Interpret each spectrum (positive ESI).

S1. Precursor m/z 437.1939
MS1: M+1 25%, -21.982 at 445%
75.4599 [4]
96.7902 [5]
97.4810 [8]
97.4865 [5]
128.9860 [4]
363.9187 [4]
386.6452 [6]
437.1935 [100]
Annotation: Tentative composition C24H30NaO6+. Another ion of the same compound would help confirm this. Observed at 2.5 min. Collision energy 25.

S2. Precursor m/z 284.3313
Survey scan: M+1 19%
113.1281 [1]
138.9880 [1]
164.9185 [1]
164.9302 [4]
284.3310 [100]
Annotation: Tentative composition C19H42N+. Observed at 2.7 min. Collision energy 25.

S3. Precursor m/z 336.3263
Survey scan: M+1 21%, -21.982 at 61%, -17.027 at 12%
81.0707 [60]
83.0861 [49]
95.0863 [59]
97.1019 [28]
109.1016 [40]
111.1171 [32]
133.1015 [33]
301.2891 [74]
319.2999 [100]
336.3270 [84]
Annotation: Tentative composition C22H42NO+. Observed at 2.6 min. Collision energy 25.
Fragment ions: 81.0707 C6H9+; 83.0861 C6H11+; 95.0863 C7H11+; 97.1019 C7H13+; 109.1016 C8H13+; 111.1171 C8H15+; 133.1015 C10H13+; 336.3270 precursor

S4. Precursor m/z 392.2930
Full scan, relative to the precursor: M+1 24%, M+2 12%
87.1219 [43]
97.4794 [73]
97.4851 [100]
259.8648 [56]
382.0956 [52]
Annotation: The ion is C22H43KNO2+. Another ion of the same compound would help confirm this. Much of the strong signal is not assigned to this ion. Observed at 2.7 min. Collision energy 25.

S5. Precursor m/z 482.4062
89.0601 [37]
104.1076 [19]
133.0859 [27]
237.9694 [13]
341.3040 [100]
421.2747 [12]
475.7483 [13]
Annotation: The ion is C25H56NO7+. This scan alone may not settle the call. Much of the strong signal is not assigned to this ion. The spectrum may be mixed. Observed at 2.7 min. Collision energy 25.

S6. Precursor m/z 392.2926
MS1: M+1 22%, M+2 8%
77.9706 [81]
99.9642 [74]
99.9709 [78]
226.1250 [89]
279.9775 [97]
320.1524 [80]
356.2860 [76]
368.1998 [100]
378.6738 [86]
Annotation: The ion is C22H43KNO2+. Another ion of the same compound would help confirm this. Much of the strong signal is not assigned to this ion. Observed at 2.5 min. Collision energy 25.

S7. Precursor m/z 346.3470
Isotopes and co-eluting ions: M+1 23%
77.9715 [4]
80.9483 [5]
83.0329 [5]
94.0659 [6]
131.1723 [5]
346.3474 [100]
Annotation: Tentative composition C24H44N+. Observed at 2.7 min. Collision energy 25.

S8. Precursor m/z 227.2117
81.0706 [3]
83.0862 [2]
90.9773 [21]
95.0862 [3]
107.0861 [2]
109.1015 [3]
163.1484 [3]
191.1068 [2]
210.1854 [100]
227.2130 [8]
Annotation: Tentative composition C13H27N2O+. The spectrum may be mixed. Observed at 2.9 min. Collision energy 25.
Fragment ions: 210.1854 C13H24NO+ (NH3 lost); 227.2130 precursor

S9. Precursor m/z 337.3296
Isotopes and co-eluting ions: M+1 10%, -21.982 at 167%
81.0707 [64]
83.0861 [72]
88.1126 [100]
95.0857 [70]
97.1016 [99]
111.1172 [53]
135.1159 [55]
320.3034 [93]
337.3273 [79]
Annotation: Tentatively the lipid FA 22:2 amide (C22H41NO, [M+H]+). The selected precursor is its M+1 isotope peak. Observed at 2.5 min. Collision energy 25.

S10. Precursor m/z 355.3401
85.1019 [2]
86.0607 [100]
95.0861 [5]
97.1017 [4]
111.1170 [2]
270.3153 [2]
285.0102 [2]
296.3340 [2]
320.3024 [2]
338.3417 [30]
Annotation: Tentative composition C22H44NO2+. The selected precursor is its M+1 isotope peak. The spectrum may be mixed. Observed at 2.5 min. Collision energy 25.

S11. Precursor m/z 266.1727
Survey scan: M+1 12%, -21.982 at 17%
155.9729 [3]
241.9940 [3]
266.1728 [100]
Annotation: Tentative composition C13H25NNaO3+. Another ion of the same compound would help confirm this. Observed at 3.0 min. Collision energy 25.

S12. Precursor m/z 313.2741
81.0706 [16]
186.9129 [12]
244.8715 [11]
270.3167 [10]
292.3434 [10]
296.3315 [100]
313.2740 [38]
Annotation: Tentative composition C19H37O3+. This scan alone may not settle the call. Much of the strong signal is not assigned to this ion. The spectrum may be mixed. Observed at 2.8 min. Collision energy 25.

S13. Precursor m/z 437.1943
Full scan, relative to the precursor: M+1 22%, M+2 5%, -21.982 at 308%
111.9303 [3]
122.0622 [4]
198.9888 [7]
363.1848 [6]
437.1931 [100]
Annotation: Tentative composition C24H30NaO6+. Another ion of the same compound would help confirm this. Observed at 2.8 min. Collision energy 25.

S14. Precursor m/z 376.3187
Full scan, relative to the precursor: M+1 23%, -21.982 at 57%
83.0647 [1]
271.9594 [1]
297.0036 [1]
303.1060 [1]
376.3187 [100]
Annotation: The ion is C22H43NNaO2+. Another ion of the same compound would help confirm this. Observed at 2.6 min. Collision energy 25.

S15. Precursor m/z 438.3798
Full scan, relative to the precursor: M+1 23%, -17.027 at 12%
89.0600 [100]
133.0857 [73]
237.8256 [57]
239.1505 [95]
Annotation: Ion C23H52NO6+, likely [M+NH4]+ of C23H48O6; structure open. Likely class: Organooxygen compounds. This scan alone may not settle the call. Observed at 2.8 min. Collision energy 25.
Structure candidates for C23H48O6 [M+NH4]+, most likely first: 2-[2-[2-[2-(2-tridecoxyethoxy)ethoxy]ethoxy]ethoxy]ethanol, CCCCCCCCCCCCCOCCOCCOCCOCCOCCO: 12%; CCCCCCCCCCCC(C)OCCOCCOCCOCCOCCO (in silico): 4%; something else: 84%
Fragment ions: 239.1505 C10H23O6+

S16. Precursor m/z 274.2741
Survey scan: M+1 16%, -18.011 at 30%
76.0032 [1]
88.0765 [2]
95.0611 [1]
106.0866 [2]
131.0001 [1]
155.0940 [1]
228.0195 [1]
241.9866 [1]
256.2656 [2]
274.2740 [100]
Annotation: The ion is C16H36NO2+. Observed at 2.6 min. Collision energy 25.

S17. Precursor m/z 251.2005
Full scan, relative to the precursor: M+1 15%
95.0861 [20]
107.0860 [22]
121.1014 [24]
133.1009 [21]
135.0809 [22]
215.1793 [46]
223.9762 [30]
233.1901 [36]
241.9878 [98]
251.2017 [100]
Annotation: The ion is C16H27O2+. Observed at 2.9 min. Collision energy 25.
Fragment ions: 95.0861 C7H11+; 107.0860 C8H11+; 121.1014 C9H13+; 133.1009 C10H13+; 135.0809 C9H11O+; 251.2017 precursor

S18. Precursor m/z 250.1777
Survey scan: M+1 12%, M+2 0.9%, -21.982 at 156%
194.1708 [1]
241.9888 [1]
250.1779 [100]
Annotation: The ion is C13H25NNaO2+. Another ion of the same compound would help confirm this. Observed at 2.9 min. Collision energy 25.

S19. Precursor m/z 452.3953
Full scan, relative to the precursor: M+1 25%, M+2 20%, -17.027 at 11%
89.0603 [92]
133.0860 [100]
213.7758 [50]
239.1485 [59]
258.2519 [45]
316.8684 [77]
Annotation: Tentative composition C24H54NO6+. This scan alone may not settle the call. Observed at 2.7 min. Collision energy 25.

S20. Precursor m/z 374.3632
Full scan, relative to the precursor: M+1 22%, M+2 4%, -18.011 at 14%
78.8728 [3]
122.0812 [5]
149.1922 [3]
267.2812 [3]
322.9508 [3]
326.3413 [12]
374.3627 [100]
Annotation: Tentative composition C22H48NO3+. This scan alone may not settle the call. Observed at 2.6 min. Collision energy 25.

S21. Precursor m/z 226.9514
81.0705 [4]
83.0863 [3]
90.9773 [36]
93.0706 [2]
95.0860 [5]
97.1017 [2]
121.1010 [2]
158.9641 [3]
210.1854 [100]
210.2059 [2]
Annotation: Probably not a sample metabolite as such: salt cluster ion, C3HO4F3Na3+. This scan alone may not settle the call. The spectrum may be mixed. Observed at 2.9 min. Collision energy 25.

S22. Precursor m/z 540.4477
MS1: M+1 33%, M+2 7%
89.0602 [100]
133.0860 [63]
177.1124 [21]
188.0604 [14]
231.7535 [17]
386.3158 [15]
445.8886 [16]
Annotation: Tentatively CCCCCCCCCCCCCCOCCOCCOCCOCCOCCOCCOCCO or a related isomer (C28H58O8, [M+NH4]+). Likely class: Organooxygen compounds. Observed at 2.6 min. Collision energy 25.
Structure candidates for C28H58O8 [M+NH4]+, most likely first: CCCCCCCCCCCCCCOCCOCCOCCOCCOCCOCCOCCO: 34%; something else: 66%

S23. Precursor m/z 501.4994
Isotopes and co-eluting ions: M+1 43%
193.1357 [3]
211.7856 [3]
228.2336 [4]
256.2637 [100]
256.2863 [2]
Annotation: Tentative composition C30H65N2O3+. Observed at 2.9 min. Collision energy 25.

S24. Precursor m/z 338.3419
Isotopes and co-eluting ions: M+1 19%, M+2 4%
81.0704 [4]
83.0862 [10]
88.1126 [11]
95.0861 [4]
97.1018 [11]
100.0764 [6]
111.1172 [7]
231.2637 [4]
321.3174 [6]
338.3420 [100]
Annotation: Probably FA 22:1 amide, C22H43NO, as [M+H]+. Observed at 3.0 min. Collision energy 25.
Fragment ions: 81.0704 C6H9+; 83.0862 C6H11+; 88.1126 C5H14N+; 95.0861 C7H11+; 97.1018 C7H13+; 100.0764 C5H10NO+; 111.1172 C8H15+; 321.3174 C22H41O+ (NH3 lost); 338.3420 precursor

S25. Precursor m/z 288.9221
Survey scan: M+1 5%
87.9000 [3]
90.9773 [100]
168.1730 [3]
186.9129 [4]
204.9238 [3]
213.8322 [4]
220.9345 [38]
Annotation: Reads as inorganic or metal-containing ion. Observed at 3.0 min. Collision energy 25.

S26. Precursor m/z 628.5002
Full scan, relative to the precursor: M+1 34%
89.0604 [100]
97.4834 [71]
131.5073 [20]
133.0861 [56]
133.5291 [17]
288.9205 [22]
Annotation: Tentatively CCCCCCCCCCCCCCOCCOCCOCCOCCOCCOCCOCCOCCOCCO or a related isomer (C32H66O10, [M+NH4]+). Observed at 2.6 min. Collision energy 25.
Structure candidates for C32H66O10 [M+NH4]+, most likely first: CCCCCCCCCCCCCCOCCOCCOCCOCCOCCOCCOCCOCCOCCO: 38%; CCCCCCCCOCCOCCOCCOCCOCCOCCOCCOCCOCCOCCCCCC: 8%; CCCCCCCOCCOCCOCCOCCOCCOCCOCCOCCOCCOCCCCCCC: 6%; something else: 48%
Fragment ions: 89.0604 C4H9O2+; 133.0861 C6H13O3+

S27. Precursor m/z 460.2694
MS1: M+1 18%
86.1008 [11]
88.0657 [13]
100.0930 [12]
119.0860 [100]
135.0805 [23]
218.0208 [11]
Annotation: Tentative composition C26H38NO6+. This scan alone may not settle the call. Observed at 2.6 min. Collision energy 25.
Fragment ions: 119.0860 C9H11+; 135.0805 C9H11O+

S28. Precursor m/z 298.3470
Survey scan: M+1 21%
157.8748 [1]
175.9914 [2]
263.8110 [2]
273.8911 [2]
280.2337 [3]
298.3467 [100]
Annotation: Tentative composition C20H44N+. Observed at 2.6 min. Collision energy 25.

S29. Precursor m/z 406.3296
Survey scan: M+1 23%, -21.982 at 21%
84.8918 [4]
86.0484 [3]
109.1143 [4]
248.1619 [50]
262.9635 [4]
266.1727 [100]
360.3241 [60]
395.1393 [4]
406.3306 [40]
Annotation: Tentative composition C23H45NNaO3+. Observed at 2.8 min. Collision energy 25.

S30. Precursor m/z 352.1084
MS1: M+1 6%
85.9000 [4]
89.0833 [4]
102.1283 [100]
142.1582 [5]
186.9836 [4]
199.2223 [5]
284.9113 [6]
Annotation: Fragments with one fitting formula: 102.1283 C6H16N+. Formula candidates: C9H22NO13+ (43% of fragment height). Observed at 2.9 min. Collision energy 25.

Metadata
Species: Homo sapiens
MS platform: Thermo Q Exactive Orbitrap
Material: renal cancer cells
Medium: DMEM with 10% fetal bovine serum
Genotype: STBD1 knockdown (shSTBD1)
Method: positive ion mode
Strain: RCC4
Extract: methanol-chloroform lipid extraction
Title: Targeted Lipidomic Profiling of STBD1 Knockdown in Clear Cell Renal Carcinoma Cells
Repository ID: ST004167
